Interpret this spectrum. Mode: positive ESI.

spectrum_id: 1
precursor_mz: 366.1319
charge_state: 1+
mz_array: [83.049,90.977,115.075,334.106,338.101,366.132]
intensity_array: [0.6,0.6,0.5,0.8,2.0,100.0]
Ion C19H21NNaO5+, likely [M+Na]+ of C19H21NO5; structure open. Another ion of the same compound would help confirm this. Estimated probability 0.73. Observed at 3.3 min.
Annotated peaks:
- 366.132 = precursor
- 338.101 = C17H17NNaO5+ (loss of C2H4)
- 334.106 = C18H17NNaO4+ (loss of CH4O)
- 115.075 = C6H11O2+
- 83.049 = C5H7O+

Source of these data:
Sample origin: Homo sapiens
Mass spectrometer: Q Exactive
Run details: extract: ethanol-water (9:1); method: C18 reverse phase, positive ESI, Q Exactive; run type: standard
Repository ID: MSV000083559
